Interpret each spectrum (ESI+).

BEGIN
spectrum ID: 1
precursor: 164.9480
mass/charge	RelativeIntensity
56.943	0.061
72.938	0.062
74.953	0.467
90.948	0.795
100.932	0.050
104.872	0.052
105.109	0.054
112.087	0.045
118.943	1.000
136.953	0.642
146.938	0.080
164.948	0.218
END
Reads as inorganic or metal-containing ion. Retention 14.6 min.

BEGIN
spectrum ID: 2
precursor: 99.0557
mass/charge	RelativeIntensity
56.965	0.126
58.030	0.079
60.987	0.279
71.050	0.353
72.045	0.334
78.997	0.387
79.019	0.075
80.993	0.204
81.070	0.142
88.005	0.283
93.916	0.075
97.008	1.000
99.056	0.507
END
Neutral losses: HCN to 72.045. Retention 14.7 min.

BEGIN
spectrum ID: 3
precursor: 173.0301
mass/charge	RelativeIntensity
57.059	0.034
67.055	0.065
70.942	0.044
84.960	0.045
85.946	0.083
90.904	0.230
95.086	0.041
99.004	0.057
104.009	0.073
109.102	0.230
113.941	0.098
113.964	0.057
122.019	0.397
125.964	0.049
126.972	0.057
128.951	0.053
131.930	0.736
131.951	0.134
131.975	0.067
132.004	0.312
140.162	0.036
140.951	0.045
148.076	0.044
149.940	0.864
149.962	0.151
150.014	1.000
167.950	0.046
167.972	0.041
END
Reads as inorganic or metal-containing ion. Retention 14.7 min.

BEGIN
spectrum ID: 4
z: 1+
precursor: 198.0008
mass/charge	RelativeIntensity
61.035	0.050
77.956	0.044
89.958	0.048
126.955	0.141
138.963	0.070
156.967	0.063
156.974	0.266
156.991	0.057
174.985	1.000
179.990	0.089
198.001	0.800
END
Reads as inorganic or metal-containing ion. Retention 14.7 min.

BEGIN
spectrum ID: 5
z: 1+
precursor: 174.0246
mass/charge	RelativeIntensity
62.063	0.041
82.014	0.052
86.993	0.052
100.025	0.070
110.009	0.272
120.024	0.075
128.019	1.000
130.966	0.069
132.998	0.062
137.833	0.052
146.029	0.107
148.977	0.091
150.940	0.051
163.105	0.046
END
Neutral losses: CO to 146.029, CH2O2 to 128.019, CH2O2 + H2O to 110.009. Retention 14.8 min.

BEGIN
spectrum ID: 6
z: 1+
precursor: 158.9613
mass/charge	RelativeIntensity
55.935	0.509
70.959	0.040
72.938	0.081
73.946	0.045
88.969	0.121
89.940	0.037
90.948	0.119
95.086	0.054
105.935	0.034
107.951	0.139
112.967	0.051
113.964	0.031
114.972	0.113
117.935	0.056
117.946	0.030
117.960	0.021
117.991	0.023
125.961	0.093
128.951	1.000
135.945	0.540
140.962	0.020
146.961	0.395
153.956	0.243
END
Reads as inorganic or metal-containing ion. Retention 14.7 min.

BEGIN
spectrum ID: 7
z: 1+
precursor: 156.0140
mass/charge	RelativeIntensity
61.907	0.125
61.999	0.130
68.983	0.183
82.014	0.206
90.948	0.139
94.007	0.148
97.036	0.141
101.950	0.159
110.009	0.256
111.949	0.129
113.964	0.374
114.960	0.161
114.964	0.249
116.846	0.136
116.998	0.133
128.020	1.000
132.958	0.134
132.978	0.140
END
Neutral losses: CO to 128.020, CH2O2 to 110.009, C2H2O3 to 82.014. Retention 14.7 min.

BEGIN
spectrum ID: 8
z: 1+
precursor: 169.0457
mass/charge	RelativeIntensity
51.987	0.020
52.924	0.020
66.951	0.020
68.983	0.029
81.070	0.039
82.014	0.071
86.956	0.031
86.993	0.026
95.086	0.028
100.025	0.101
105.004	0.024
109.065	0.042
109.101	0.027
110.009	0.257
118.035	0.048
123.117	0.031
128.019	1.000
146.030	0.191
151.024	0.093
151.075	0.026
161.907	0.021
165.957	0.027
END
Reads as magnesium adduct ion (MgC5H9N2O3+). Retention 14.8 min.

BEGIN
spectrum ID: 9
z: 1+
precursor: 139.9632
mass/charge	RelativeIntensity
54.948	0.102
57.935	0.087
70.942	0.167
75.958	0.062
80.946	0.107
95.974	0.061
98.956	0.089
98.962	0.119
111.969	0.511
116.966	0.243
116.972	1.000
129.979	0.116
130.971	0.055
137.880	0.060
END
Reads as inorganic or metal-containing ion. Retention 15.0 min.

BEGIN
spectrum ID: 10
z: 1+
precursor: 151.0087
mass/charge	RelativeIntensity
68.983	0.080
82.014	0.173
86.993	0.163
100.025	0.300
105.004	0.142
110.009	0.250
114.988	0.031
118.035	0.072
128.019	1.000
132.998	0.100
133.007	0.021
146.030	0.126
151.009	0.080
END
Reads as magnesium adduct ion (MgC3H6NO3Na+). Retention 15.0 min.

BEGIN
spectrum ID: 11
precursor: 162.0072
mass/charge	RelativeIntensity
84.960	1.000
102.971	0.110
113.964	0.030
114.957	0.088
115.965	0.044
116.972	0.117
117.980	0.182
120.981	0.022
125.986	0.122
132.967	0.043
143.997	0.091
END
Reads as inorganic or metal-containing ion. Retention 14.6 min.

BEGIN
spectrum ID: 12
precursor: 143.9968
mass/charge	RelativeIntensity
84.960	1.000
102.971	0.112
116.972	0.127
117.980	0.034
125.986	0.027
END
Reads as inorganic or metal-containing ion. Retention 14.9 min.

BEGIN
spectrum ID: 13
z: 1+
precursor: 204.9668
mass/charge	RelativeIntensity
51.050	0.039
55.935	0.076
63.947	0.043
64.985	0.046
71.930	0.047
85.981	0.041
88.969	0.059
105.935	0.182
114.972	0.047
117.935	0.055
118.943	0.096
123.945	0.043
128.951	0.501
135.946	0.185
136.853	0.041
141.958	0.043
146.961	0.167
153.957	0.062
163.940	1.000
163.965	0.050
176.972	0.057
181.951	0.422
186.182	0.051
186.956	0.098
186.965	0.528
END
Reads as inorganic or metal-containing ion. Retention 14.8 min.

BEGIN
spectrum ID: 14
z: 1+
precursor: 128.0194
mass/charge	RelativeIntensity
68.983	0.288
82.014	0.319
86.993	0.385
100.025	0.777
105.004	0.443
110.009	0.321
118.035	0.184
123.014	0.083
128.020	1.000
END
Reads as magnesium adduct ion (MgC3H6NO3+). Retention 14.9 min.

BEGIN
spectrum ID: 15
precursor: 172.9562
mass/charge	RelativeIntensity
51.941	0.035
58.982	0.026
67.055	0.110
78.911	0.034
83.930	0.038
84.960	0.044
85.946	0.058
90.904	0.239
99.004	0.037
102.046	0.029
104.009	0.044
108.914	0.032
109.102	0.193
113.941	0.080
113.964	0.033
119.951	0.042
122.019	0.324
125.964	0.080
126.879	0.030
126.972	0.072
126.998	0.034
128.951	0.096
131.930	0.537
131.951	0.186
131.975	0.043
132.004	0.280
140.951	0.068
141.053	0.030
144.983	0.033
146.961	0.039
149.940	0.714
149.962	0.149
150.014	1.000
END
Reads as inorganic or metal-containing ion. Retention 14.8 min.

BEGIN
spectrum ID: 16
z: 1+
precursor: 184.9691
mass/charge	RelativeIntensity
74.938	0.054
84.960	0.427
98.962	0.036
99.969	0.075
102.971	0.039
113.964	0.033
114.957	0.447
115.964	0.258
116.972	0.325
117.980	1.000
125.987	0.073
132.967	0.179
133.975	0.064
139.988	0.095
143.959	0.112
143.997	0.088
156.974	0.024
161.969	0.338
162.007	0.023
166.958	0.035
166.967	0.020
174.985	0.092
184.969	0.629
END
Reads as inorganic or metal-containing ion. Retention 14.8 min.

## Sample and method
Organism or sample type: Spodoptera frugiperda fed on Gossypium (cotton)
Acquired on: Q Exactive
Preparation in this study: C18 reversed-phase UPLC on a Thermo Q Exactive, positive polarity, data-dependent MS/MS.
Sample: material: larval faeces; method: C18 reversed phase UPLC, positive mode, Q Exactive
Data set: Massive Cotton pos gutcontent faeces
Repository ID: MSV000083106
